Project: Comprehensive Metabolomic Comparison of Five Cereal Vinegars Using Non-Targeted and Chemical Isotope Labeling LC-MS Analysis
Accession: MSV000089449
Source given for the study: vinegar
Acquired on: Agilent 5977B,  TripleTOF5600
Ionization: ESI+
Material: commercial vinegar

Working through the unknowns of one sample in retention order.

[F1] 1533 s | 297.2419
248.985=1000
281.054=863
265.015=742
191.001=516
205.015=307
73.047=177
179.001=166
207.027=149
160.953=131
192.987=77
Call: Likely siloxane background ion.

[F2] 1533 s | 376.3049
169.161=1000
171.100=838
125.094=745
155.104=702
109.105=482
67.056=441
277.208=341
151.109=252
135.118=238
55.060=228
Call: Best ion formula, uncertain: C20H42NO5+. Some main peaks are unassigned, so the spectrum may be mixed.

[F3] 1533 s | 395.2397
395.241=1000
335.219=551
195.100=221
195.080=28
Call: Best ion formula, uncertain: C20H36NaO6+.
Fragment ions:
  335.219: C18H32NaO4+ loss of C2H4O2
  395.241: C20H36NaO6+ (precursor)

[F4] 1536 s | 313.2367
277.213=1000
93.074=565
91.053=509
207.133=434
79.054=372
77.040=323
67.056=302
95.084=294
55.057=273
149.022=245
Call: Ion formula C18H33O4+; adduct and structure open. Some main peaks are unassigned, so the spectrum may be mixed.

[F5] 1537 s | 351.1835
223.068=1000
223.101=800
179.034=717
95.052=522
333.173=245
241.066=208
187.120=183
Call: Mass differences fit H2O to 333.173. Candidate ion formulas, none certain: C17H27N4O2S+ (score 0.15, explains 76%).

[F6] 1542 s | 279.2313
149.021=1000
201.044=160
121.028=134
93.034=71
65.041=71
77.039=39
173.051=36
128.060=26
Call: Best ion formula, uncertain: C18H31O2+. This spectrum alone may not be enough to confirm it. Some main peaks are unassigned, so the spectrum may be mixed.

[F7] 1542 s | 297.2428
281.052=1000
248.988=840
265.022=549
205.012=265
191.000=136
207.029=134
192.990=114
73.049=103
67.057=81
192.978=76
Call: Likely siloxane background ion.

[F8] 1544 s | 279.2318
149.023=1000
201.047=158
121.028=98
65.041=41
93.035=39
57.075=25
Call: Best ion formula, uncertain: C18H31O2+. This spectrum alone may not be enough to confirm it. Some main peaks are unassigned, so the spectrum may be mixed.

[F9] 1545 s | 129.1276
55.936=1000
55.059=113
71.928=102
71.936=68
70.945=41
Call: Ion C8H17O+, likely [M+H]+ of C8H16O; structure open. Some main peaks are unassigned, so the spectrum may be mixed.

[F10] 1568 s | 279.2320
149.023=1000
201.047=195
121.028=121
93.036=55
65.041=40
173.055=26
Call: Best ion formula, uncertain: C18H31O2+. This spectrum alone may not be enough to confirm it. Some main peaks are unassigned, so the spectrum may be mixed.

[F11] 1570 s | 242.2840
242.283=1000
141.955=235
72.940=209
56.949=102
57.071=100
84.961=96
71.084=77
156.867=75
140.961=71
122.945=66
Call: Best ion formula, uncertain: C16H36N+.

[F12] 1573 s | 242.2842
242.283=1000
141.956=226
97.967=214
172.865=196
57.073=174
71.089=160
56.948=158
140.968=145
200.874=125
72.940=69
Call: Ion formula C16H36N+; adduct and structure open. A better scan would help confirm this. Some main peaks are unassigned, so the spectrum may be mixed.

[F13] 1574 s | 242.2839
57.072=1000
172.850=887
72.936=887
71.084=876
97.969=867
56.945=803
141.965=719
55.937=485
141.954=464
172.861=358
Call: Low-mass fragments fit 71.084 C5H11+.

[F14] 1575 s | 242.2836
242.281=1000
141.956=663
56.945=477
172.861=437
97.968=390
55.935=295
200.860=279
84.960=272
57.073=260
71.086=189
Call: Low-mass fragments fit 71.086 C5H11+.

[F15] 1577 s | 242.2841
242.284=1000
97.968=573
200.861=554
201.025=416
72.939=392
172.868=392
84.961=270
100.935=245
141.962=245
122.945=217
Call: Best ion formula, uncertain: C16H36N+. Some main peaks are unassigned, so the spectrum may be mixed.

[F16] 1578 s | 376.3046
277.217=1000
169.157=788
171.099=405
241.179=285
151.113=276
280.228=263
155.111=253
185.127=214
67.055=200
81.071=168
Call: Best ion formula, uncertain: C20H42NO5+.

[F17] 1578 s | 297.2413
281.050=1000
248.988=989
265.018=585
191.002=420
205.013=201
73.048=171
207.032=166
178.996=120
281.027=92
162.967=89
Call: Likely siloxane background ion.

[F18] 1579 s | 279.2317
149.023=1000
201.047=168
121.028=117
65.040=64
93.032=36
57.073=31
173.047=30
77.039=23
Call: Best ion formula, uncertain: C18H31O2+. This spectrum alone may not be enough to confirm it. Some main peaks are unassigned, so the spectrum may be mixed.

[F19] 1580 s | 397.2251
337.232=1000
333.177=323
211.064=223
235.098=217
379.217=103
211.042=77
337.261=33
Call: Mass differences fit H2O to 379.217. Candidate ion formulas, none certain: C19H33N4O3S+ (score 0.22, explains 100%).

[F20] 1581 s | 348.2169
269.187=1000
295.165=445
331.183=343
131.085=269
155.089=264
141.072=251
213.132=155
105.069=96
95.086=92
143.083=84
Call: Best ion formula, uncertain: C20H30NO4+. Some main peaks are unassigned, so the spectrum may be mixed.

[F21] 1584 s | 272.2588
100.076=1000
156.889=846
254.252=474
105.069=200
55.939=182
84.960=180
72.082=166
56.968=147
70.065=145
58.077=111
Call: Best ion formula, uncertain: C16H34NO2+.

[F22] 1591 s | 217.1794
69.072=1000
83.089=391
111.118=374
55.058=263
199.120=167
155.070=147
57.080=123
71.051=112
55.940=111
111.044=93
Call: Ion C12H25O3+, likely [M+H]+ of C12H24O3; structure open. Some main peaks are unassigned, so the spectrum may be mixed.

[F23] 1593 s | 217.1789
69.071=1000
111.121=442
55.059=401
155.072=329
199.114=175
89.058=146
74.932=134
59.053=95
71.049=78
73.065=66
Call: Ion C12H25O3+, likely [M+H]+ of C12H24O3; structure open. Some main peaks are unassigned, so the spectrum may be mixed.

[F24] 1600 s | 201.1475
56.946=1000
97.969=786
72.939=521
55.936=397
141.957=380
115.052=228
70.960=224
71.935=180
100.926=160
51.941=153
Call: Likely inorganic or metal-containing ion. A better scan would help confirm this.

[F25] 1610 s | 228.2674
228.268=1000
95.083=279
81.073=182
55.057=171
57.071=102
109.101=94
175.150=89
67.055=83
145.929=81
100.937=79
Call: Best ion formula, uncertain: C15H34N+.

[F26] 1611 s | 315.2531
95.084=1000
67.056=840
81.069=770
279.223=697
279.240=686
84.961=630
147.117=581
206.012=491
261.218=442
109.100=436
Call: Ion formula C18H35O4+; adduct and structure open.

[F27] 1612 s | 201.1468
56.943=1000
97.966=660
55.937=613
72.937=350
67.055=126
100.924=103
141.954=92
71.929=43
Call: Likely inorganic or metal-containing ion.

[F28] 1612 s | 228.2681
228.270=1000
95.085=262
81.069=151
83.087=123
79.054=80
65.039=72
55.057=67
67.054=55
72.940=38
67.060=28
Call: Best ion formula, uncertain: C15H34N+. A better scan would help confirm this.

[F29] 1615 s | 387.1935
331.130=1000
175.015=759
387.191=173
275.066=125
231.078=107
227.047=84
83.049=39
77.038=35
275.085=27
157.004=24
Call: Best ion formula, uncertain: C21H27N2O5+.
Fragment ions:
  227.047: C12H7N2O3+
  231.078: C12H11N2O3+
  275.066: C13H11N2O5+
  331.130: C17H19N2O5+ loss of C4H8
  387.191: C21H27N2O5+ (precursor)

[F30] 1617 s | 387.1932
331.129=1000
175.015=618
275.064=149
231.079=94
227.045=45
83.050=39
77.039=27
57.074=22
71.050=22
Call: Best ion formula, uncertain: C21H27N2O5+.
Fragment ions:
  227.045: C12H7N2O3+
  331.129: C17H19N2O5+ loss of C4H8

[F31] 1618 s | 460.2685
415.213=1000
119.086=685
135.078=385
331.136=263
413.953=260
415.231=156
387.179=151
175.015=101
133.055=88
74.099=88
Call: Mass differences fit C2H7N to 415.213. Low-mass fragments fit 119.086 C9H11+.

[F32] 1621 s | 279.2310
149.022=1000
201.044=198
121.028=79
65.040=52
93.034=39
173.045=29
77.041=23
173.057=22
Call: Best ion formula, uncertain: C18H31O2+. This spectrum alone may not be enough to confirm it. Some main peaks are unassigned, so the spectrum may be mixed.

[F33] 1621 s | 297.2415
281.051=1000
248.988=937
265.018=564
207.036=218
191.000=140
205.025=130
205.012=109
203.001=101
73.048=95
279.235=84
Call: Likely siloxane background ion.

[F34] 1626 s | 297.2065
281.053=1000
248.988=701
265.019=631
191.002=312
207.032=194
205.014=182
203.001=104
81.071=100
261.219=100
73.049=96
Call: Likely siloxane background ion. A better scan would help confirm this.
